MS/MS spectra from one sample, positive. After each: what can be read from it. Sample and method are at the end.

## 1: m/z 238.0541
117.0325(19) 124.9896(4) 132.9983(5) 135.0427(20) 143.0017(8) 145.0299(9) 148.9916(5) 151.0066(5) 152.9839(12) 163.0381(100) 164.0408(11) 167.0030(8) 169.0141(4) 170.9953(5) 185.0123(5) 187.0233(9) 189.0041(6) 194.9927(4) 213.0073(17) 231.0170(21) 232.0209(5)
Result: Reads as calcium adduct ion (CaC7H18O4S+). Confidence 0.79. RT 124 s.

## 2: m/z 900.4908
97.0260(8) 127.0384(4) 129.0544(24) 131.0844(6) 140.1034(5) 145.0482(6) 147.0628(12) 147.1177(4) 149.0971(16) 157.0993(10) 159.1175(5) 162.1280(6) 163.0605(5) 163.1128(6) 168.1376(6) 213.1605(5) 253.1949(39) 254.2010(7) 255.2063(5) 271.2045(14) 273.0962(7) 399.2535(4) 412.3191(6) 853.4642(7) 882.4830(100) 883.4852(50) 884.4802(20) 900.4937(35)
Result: [M+H]+ of C45H73NO17; a weak lead is CC1CNC2(OC3CC4C5CC=C6CC(OC7OC(CO)C(O)C(OC8OC(CO)C(O)C(O)C8O)C7OC7OC(C)C(O)C(O)C7O)CCC6(C)C5CCC4(C)C3C2C)C(O)C1 or something close to it. Likely class: Steroids and steroid derivatives. Confidence 0.52. RT 168 s.
Peak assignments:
- 900.4937 = C45H74NO17+ (precursor)
- 882.4830 = C45H72NO16+ loss of H2O
- 853.4642 = C44H69O16+ loss of CH5NO
- 412.3191 = C27H42NO2+
- 399.2535 = C25H35O4+
- 273.0962 = C12H17O7+
- 271.2045 = C19H27O+
- 253.1949 = C19H25+
- 168.1376 = C10H18NO+
- 163.1128 = C11H15O+
- 163.0605 = C6H11O5+
- 162.1280 = C11H16N+
- 159.1175 = C12H15+
- 149.0971 = C10H13O+
- 147.1177 = C11H15+
- 145.0482 = C6H9O4+
- 131.0844 = C10H11+
- 129.0544 = C6H9O3+
- 127.0384 = C6H7O3+

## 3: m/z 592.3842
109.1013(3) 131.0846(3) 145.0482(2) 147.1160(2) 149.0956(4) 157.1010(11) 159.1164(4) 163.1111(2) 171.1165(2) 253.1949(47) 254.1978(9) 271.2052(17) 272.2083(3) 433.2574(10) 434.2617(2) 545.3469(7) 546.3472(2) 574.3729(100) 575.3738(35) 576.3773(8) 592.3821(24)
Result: Ion C33H54NO8+, likely [M+H]+ of C33H53NO8; structure open. Likely class: Steroids and steroid derivatives. Confidence 0.74. RT 169 s.
Peak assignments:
- 592.3821 = C33H54NO8+ (precursor)
- 574.3729 = C33H52NO7+ loss of H2O
- 545.3469 = C32H49O7+ loss of CH5NO
- 433.2574 = C25H37O6+
- 271.2052 = C19H27O+
- 253.1949 = C19H25+
- 157.1010 = C12H13+
- 149.0956 = C10H13O+

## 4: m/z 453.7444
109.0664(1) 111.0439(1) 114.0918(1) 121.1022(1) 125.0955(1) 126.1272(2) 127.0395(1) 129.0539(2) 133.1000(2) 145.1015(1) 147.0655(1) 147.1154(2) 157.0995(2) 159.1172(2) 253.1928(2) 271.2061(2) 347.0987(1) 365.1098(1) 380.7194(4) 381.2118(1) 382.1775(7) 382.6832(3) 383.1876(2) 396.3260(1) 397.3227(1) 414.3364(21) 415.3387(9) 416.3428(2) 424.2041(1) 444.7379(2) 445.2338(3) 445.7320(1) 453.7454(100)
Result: Fragments with one fitting formula: 159.1172 C12H15+, 126.1272 C8H16N+, 121.1022 C9H13+. No confident formula. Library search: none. RT 202 s.

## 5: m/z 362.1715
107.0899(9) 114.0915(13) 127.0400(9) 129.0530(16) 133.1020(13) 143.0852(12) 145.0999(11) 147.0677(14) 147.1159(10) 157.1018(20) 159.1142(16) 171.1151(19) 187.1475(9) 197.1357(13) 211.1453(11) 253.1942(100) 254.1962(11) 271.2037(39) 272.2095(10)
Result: Fragments with one fitting formula: 157.1018 C12H13+, 143.0852 C11H11+, 133.1020 C10H13+. No confident formula. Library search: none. RT 202 s.

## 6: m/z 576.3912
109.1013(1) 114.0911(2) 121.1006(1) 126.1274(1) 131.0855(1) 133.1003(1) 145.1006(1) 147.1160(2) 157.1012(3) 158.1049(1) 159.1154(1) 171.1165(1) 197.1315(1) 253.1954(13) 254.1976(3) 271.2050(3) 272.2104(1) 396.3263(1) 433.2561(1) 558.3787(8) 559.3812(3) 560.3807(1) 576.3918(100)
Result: [M+H]+ of C33H53NO7; a weak lead is 3beta-{O-glucopyranosyloxy}-22alphaN-spirosol-5-ene, CC1CCC2(NC1)OC1CC3C4CC=C5CC(OC6OC(CO)C(O)C(O)C6O)CCC5(C)C4CCC3(C)C1C2C or something close to it. Likely class: Steroids and steroid derivatives. Confidence 0.57. RT 203 s.
Peak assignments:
- 576.3918 = C33H54NO7+ (precursor)
- 558.3787 = C33H52NO6+ loss of H2O
- 433.2561 = C25H37O6+
- 396.3263 = C27H42NO+
- 271.2050 = C19H27O+
- 253.1954 = C19H25+
- 197.1315 = C15H17+
- 171.1165 = C13H15+
- 157.1012 = C12H13+
- 147.1160 = C11H15+
- 145.1006 = C11H13+
- 133.1003 = C10H13+
- 131.0855 = C10H11+
- 126.1274 = C8H16N+
- 121.1006 = C9H13+
- 114.0911 = C6H12NO+
- 109.1013 = C8H13+
Structure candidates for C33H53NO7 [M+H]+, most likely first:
- 0.57 3beta-{O-glucopyranosyloxy}-22alphaN-spirosol-5-ene, CC1CCC2(NC1)OC1CC3C4CC=C5CC(OC6OC(CO)C(O)C(O)C6O)CCC5(C)C4CCC3(C)C1C2C
- 0.43 not listed

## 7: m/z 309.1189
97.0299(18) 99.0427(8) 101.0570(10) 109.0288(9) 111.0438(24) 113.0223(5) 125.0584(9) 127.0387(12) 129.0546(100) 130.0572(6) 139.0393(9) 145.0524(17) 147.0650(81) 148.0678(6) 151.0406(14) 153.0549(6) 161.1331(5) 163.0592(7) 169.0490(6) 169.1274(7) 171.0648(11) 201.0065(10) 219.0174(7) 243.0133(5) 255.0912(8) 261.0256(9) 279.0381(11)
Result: Ion formula probably C12H21O9+. Confidence 0.71. RT 203 s.
Peak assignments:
- 171.0648 = C8H11O4+
- 169.0490 = C8H9O4+
- 163.0592 = C6H11O5+
- 153.0549 = C8H9O3+
- 147.0650 = C6H11O4+
- 139.0393 = C7H7O3+
- 129.0546 = C6H9O3+
- 127.0387 = C6H7O3+
- 125.0584 = C7H9O2+
- 113.0223 = C5H5O3+
- 111.0438 = C6H7O2+
- 109.0288 = C6H5O2+
- 99.0427 = C5H7O2+
Structure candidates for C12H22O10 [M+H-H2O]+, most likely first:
- 0.20 Neohesperidose, CC1OC(OC2C(O)OC(CO)C(O)C2O)C(O)C(O)C1O
- 0.80 not listed

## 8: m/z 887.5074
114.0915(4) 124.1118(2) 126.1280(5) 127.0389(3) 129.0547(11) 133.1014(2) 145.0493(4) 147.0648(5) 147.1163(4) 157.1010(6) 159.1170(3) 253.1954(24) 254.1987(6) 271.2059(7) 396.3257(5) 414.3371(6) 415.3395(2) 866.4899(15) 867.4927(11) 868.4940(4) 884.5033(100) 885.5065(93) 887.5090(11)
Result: Fragments with one fitting formula: 157.1010 C12H13+, 126.1280 C8H16N+. No confident formula. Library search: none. RT 205 s.

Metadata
Source: Solanum umbelliferum
Acquired on: maXis
This injection: method: maXis QTOF, C18, positive mode; material: leaf
Study: 3D Nightshade MaXis
Keywords: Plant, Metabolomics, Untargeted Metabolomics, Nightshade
